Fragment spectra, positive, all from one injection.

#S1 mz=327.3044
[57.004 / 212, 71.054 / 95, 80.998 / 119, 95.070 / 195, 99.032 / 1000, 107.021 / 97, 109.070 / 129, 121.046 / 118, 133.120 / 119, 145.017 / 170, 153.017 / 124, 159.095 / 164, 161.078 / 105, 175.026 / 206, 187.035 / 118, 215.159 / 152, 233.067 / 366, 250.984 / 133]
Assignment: Tentative composition C24H39+. Possibly formed in the source. RT 41.4 min.

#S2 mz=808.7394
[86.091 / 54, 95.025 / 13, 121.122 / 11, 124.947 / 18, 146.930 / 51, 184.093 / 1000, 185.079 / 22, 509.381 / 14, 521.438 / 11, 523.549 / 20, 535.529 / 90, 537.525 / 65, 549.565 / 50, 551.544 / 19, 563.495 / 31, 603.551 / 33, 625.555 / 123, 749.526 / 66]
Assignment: Tentative composition C50H98NO6+. Some main peaks are unassigned, so the spectrum may be mixed. RT 41.5 min.

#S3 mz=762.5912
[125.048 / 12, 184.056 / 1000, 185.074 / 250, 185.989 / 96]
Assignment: Tentative composition C42H83NO8P+. The selected precursor is its M+2 isotope peak. RT 41.6 min.

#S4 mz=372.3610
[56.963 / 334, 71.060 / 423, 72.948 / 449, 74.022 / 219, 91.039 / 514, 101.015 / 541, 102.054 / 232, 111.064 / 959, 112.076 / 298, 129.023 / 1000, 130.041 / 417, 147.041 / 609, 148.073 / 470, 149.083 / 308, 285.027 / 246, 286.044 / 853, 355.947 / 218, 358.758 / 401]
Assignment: No confident match or formula. RT 41.3 min.

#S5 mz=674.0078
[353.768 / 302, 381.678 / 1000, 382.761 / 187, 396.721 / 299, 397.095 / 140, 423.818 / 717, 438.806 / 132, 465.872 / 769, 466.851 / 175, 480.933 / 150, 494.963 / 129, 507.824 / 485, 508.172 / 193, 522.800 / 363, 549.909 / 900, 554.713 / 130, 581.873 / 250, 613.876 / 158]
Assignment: Likely inorganic or metal-containing ion. (p = 0.65). RT 41.6 min.

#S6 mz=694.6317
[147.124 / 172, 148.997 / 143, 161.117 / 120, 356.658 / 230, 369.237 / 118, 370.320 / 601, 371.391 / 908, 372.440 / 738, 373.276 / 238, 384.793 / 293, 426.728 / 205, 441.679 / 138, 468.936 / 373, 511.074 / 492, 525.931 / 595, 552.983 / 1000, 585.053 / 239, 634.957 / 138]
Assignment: No annotation. RT 41.3 min.

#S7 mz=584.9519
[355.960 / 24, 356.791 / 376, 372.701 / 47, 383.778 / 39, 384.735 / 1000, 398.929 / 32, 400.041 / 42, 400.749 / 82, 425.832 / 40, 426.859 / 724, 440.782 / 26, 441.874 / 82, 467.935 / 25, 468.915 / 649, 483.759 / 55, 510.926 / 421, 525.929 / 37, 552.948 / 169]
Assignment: Likely inorganic or metal-containing ion. (p = 0.65). RT 41.6 min.

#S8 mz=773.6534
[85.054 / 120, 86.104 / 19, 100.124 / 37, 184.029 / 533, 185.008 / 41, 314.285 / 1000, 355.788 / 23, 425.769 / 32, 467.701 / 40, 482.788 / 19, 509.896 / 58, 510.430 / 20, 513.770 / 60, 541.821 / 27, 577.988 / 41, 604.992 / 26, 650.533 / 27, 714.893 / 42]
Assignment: Tentative composition C44H90N2O6P+. RT 41.5 min.

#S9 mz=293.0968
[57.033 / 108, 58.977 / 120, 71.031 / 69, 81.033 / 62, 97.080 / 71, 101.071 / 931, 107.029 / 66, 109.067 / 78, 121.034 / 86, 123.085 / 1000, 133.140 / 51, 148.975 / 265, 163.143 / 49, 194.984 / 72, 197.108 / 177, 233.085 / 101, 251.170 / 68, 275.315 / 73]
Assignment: No annotation. RT 41.5 min.

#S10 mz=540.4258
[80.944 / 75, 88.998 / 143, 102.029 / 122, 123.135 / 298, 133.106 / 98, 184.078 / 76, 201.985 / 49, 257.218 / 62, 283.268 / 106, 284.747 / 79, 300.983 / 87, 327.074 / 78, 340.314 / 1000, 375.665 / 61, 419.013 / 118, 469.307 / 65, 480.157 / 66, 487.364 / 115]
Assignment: Tentative composition C31H58NO6+. Some main peaks are unassigned, so the spectrum may be mixed. RT 41.5 min.

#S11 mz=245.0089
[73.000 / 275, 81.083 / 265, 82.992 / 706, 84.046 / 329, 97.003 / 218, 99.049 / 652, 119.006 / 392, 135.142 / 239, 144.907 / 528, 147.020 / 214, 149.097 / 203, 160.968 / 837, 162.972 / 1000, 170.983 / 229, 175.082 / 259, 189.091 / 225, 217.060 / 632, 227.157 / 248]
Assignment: No annotation. RT 41.6 min.

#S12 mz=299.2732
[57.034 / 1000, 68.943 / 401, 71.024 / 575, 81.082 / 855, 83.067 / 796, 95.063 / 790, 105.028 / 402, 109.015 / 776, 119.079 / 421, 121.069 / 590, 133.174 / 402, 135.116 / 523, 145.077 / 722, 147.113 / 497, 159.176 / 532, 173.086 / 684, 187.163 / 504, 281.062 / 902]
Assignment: No confident match or formula. RT 41.3 min.

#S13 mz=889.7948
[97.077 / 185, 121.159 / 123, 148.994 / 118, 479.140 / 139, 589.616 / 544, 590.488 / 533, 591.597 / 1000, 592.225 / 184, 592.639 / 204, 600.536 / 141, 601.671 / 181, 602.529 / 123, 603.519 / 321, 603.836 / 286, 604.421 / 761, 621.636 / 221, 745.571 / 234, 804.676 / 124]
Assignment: Tentative composition C55H105N2O6+. This ion alone may not settle the call. RT 41.4 min.

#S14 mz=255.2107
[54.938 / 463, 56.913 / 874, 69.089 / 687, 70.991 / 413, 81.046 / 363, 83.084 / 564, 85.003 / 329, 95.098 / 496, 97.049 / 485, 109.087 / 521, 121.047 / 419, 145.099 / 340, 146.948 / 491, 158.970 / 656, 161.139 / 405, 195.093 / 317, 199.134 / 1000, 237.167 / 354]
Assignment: No confident match or formula. RT 41.3 min.

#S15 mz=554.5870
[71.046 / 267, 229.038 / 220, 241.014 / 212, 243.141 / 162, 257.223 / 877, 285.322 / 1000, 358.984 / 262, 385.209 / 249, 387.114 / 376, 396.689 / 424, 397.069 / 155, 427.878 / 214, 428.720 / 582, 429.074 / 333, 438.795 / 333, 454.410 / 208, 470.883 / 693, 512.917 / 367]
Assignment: Tentative composition C36H76NO2+. Some main peaks are unassigned, so the spectrum may be mixed. RT 41.6 min.

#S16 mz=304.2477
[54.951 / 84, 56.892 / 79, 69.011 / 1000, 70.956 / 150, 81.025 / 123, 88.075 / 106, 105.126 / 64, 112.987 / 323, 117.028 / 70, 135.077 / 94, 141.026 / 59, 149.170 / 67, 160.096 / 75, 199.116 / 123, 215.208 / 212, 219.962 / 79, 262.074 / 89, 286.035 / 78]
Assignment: Unassigned. RT 41.6 min.

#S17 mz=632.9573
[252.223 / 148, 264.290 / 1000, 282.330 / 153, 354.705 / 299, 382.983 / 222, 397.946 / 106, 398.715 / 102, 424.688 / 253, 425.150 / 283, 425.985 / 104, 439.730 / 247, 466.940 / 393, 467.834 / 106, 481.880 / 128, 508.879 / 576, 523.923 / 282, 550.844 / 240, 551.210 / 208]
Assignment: Likely inorganic or metal-containing ion. (p = 0.65). RT 41.4 min.

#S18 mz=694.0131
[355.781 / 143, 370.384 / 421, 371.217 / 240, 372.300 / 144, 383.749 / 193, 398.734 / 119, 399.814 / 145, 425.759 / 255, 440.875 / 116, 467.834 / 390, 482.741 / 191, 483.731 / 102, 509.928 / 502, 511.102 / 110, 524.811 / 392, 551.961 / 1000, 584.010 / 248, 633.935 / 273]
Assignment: Likely inorganic or metal-containing ion. (p = 0.65). RT 41.3 min.

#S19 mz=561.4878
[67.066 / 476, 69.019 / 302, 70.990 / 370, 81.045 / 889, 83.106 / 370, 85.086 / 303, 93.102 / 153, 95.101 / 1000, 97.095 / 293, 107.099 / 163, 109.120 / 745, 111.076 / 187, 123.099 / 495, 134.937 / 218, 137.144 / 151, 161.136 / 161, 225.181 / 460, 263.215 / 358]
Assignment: Unknown. RT 41.4 min.

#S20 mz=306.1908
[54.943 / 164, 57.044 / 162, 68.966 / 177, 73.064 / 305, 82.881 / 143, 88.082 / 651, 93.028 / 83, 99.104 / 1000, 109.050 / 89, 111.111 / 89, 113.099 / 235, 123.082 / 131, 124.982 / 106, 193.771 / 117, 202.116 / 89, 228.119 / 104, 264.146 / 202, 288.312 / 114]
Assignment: No confident match or formula. RT 41.3 min.

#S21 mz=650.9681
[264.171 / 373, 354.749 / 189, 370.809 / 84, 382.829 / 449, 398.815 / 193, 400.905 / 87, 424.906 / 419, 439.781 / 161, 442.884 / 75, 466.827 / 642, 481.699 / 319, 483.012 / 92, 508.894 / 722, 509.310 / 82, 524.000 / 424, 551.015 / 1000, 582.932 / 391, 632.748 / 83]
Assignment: Likely inorganic or metal-containing ion. (p = 0.65). RT 41.3 min.

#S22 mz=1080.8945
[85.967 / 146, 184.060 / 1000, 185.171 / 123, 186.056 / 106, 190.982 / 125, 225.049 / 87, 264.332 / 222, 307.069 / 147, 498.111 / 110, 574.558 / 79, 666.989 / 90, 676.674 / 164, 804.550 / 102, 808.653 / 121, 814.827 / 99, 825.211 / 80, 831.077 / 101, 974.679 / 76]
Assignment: Tentative composition C71H118NO6+. Likely class: Glycerolipids. (p = 0.74). RT 41.4 min.
Peak formulas, by exact mass: 184.060 C8H10NO4+ | 676.674 C48H86N+ | 808.653 C52H88O6+•

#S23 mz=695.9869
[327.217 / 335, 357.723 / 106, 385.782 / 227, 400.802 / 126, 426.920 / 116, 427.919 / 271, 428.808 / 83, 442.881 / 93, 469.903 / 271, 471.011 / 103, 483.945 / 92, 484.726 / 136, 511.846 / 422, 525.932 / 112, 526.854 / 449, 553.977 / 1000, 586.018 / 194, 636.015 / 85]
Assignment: Likely inorganic or metal-containing ion. (p = 0.65). RT 41.5 min.

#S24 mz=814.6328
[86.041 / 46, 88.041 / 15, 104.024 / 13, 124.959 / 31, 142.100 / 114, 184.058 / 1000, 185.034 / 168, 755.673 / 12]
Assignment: Tentative composition C46H89NO8P+. RT 41.5 min.

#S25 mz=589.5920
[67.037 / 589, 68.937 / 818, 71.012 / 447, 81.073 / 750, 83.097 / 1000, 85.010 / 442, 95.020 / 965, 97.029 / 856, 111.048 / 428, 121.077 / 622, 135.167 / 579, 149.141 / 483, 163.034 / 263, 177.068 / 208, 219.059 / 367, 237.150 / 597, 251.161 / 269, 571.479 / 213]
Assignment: Not annotated. RT 41.5 min.

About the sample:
Source: Homo sapiens
Mass spectrometer: Orbitrap Eclipse
Sample: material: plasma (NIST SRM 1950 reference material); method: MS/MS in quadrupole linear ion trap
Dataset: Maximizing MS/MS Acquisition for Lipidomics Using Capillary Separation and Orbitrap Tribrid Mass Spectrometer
